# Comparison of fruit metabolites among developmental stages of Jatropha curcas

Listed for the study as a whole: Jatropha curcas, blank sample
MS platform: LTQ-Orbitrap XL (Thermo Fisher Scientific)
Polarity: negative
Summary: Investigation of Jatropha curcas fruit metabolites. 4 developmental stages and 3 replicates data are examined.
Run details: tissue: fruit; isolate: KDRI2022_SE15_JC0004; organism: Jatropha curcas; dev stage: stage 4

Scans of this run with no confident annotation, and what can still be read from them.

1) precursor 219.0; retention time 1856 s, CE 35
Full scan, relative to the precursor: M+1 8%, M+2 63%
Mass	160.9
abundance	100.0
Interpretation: The ion is C8H5Cl2O3-. A better scan would help confirm this.

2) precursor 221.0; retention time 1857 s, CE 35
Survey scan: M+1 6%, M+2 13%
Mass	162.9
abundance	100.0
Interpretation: Best ion formula, uncertain: C8H5Cl2O3-. What was isolated is the M+2 isotope of that ion.

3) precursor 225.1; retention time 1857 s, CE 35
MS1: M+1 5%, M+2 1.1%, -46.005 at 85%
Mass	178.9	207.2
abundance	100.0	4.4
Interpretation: Best ion formula, uncertain: C7H13O8-. A better scan would help confirm this.

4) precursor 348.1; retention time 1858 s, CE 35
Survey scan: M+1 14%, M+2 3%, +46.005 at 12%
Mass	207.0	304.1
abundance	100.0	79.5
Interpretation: Tentatively Ampicillin, CC1(C)SC2C(NC(=O)C(N)c3ccccc3)C(=O)N2C1C(=O)O or a related isomer (C16H19N3O4S, [M-H]-). A better scan would help confirm this. (p = 0.54).
Possible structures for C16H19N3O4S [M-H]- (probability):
Ampicillin, CC1(C)SC2C(NC(=O)C(N)c3ccccc3)C(=O)N2C1C(=O)O, p=0.54
Penicillin T, CC1(C)SC2C(NC(=O)Cc3ccc(N)cc3)C(=O)N2C1C(=O)O, p=0.04
none of these, p=0.42

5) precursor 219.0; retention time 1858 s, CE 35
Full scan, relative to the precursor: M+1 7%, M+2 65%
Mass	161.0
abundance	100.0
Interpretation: Best ion formula, uncertain: C8H5Cl2O3-.

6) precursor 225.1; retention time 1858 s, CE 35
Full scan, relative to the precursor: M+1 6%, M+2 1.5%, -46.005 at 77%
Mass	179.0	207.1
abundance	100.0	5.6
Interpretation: Best ion formula, uncertain: C7H13O8-. A better scan would help confirm this.

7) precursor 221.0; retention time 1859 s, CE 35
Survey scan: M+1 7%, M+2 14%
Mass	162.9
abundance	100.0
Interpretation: The ion is C8H5Cl2O3-. What was isolated is the M+2 isotope of that ion.

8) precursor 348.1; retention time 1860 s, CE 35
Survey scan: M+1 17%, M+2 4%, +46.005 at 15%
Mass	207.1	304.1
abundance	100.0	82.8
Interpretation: Best ion formula, uncertain: C16H18N3O4S-. A better scan would help confirm this.

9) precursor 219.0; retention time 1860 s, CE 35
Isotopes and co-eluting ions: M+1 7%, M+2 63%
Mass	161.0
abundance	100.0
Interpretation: Best ion formula, uncertain: C8H5Cl2O3-. A better scan would help confirm this.

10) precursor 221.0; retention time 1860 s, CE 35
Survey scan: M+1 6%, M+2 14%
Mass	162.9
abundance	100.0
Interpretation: Best ion formula, uncertain: C8H5Cl2O3-. What was isolated is the M+2 isotope of that ion.

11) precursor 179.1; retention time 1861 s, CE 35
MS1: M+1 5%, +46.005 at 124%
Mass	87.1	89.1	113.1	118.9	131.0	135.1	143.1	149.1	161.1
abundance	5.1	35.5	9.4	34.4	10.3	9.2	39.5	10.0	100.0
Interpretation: Best ion formula, uncertain: C6H11O6-. A better scan would help confirm this.

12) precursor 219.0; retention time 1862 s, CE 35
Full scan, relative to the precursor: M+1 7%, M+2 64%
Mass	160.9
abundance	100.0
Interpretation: Best ion formula, uncertain: C8H5Cl2O3-.

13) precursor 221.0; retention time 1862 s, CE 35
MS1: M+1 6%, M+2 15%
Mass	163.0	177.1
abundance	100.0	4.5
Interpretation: The ion is C8H5Cl2O3-. What was isolated is the M+2 isotope of that ion.

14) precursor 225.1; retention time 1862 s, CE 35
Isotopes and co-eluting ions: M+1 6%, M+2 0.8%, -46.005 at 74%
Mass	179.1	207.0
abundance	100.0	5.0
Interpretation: Best ion formula, uncertain: C7H13O8-. A better scan would help confirm this.

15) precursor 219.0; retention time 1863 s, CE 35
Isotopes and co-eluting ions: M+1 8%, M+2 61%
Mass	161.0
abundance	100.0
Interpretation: Best ion formula, uncertain: C8H5Cl2O3-.

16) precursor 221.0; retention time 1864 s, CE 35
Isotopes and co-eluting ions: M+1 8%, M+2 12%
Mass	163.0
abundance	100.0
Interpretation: The ion is C8H5Cl2O3-. What was isolated is the M+2 isotope of that ion.

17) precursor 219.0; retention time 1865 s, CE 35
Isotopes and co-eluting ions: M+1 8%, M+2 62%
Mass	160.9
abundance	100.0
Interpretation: Best ion formula, uncertain: C8H5Cl2O3-.

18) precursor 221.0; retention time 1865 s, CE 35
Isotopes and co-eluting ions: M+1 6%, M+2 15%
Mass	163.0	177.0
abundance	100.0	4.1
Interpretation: Best ion formula, uncertain: C8H5Cl2O3-. What was isolated is the M+2 isotope of that ion.

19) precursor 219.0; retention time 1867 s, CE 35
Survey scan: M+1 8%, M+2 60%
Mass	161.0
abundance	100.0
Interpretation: The ion is C8H5Cl2O3-. A better scan would help confirm this.

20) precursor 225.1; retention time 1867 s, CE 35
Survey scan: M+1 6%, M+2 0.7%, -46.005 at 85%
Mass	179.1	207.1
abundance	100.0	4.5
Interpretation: Best ion formula, uncertain: C7H13O8-. Another ion of the same compound would help confirm this.

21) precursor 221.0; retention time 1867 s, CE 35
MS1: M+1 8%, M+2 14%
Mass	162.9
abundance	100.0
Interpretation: The ion is C8H5Cl2O3-. What was isolated is the M+2 isotope of that ion.

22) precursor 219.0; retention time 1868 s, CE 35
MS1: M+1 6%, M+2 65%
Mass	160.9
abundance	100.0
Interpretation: The ion is C8H5Cl2O3-. A better scan would help confirm this.
